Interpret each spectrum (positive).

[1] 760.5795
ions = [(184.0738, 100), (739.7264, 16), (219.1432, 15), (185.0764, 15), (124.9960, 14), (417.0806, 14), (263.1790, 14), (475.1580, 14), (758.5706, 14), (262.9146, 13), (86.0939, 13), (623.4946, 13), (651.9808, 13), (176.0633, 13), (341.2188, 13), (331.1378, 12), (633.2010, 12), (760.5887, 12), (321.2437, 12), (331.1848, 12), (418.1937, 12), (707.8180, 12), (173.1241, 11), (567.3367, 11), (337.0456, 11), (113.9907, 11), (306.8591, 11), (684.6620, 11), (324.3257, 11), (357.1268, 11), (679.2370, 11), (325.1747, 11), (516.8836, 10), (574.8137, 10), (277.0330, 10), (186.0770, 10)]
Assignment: The ion is C42H83NO8P+. A better scan would help confirm this. Retention 6.3 min.

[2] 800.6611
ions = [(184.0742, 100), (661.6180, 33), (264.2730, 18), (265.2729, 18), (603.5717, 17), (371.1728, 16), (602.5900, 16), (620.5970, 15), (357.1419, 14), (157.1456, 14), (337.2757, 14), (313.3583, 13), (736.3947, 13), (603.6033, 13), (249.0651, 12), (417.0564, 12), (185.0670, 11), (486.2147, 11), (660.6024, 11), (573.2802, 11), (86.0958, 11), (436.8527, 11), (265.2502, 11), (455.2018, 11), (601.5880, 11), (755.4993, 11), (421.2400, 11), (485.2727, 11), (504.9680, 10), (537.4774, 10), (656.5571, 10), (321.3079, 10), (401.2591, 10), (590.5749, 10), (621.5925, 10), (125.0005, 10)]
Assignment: Mass differences fit C6H12O6 to 620.5970. By mass alone: 86.0958 C5H12N+. Retention 6.9 min.

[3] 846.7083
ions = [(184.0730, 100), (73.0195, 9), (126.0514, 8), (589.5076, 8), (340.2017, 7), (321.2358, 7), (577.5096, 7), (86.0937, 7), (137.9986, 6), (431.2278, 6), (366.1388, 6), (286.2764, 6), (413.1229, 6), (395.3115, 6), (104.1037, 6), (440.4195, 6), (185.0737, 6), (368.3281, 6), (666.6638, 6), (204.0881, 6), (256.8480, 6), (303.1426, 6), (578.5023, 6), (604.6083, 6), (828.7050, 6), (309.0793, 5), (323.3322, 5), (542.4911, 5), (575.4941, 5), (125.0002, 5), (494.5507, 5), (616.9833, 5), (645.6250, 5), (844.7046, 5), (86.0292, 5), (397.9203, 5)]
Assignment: Tentative composition C48H98N2O7P+. The selected precursor is its M+1 isotope peak. Retention 8.2 min.

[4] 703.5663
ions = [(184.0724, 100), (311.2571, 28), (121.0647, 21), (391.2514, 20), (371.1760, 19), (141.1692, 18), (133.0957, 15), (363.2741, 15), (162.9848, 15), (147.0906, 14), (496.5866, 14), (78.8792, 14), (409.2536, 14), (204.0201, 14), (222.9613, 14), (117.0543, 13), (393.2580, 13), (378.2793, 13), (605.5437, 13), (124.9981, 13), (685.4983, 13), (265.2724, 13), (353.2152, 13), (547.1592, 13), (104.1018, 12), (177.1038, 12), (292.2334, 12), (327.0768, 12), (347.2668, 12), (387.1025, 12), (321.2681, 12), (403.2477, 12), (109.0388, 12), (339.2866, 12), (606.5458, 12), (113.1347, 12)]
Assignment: By mass alone: 117.0543 C5H9O3+, 109.0388 C5H5N2O+. Retention 8.0 min.

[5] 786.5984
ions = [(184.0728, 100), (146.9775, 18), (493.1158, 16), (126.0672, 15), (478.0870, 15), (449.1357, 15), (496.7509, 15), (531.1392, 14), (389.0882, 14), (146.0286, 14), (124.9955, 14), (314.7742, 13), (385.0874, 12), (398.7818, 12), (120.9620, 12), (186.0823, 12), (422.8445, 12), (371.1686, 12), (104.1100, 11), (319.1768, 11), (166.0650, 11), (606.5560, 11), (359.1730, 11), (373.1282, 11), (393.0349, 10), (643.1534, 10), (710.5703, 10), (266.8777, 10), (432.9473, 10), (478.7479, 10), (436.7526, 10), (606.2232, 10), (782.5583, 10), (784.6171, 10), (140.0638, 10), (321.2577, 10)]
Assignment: Tentative composition C44H85NO8P+. Retention 6.7 min.

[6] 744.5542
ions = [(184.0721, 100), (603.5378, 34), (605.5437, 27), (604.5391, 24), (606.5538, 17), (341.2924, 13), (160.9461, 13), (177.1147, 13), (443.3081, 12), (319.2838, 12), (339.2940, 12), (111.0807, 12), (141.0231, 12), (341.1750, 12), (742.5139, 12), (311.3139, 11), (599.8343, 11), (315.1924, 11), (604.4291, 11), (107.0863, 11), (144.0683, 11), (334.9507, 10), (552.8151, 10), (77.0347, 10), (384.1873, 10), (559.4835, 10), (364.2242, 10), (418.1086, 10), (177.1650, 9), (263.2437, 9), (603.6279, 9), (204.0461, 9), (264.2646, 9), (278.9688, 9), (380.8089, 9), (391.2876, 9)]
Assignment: Tentative composition C41H79NO8P+. Class: Glycerophospholipids. Retention 7.6 min.
Fragment ions: 604.5391 C35H75NO4P+ (loss of C6H4O4); 604.4291 C32H63NO7P+ (loss of C9H16O); 603.5378 C39H71O4+ (loss of C2H8NO4P); 341.1750 C21H25O4+; 319.2838 C18H39O4+; 315.1924 C13H32O6P+; 111.0807 C7H11O+; 107.0863 C8H11+

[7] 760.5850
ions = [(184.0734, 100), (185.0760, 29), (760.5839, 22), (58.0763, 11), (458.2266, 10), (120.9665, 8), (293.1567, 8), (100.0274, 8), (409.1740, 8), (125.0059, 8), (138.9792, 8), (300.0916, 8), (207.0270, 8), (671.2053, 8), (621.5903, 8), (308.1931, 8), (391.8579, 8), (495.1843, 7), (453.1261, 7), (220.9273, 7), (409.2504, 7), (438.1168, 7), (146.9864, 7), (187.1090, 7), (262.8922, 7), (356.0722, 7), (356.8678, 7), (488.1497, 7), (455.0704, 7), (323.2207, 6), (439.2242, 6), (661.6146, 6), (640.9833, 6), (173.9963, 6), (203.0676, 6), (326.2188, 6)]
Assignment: Likely the lipid PC 34:1 (C42H82NO8P, [M+H]+). Retention 6.9 min.
Fragment ions: 323.2207 C19H31O4+; 207.0270 C3H12O8P+; 203.0676 C5H16O6P+; 138.9792 C2H4O5P+

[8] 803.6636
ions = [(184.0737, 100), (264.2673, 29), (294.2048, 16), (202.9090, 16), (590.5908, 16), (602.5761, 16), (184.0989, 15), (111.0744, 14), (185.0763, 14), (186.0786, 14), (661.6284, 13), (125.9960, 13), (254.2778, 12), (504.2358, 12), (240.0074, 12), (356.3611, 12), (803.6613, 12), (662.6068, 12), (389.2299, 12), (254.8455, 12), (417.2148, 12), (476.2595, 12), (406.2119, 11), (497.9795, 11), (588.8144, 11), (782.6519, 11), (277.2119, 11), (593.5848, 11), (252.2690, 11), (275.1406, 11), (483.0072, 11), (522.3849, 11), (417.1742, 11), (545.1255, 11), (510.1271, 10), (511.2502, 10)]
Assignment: Tentative composition C45H92N2O7P+. Retention 6.9 min.
Fragment ions: 803.6613 C45H92N2O7P+ precursor; 662.6068 C42H80NO4+ (loss of C3H12NO3P); 593.5848 C39H77O3+; 294.2048 C17H28NO3+; 277.2119 C13H29N2O4+; 275.1406 C13H24O4P+; 264.2673 C18H34N+; 252.2690 C17H34N+; 184.0989 C12H12N2+•; 125.9960 CH5NO4P+

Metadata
Species named by the depositors: Pseudomonas aeruginosa group
MS platform: maXis
Material: sputum culture in artificial CF medium
Setting: pH 6.5
Project: WinCF pH Experiments
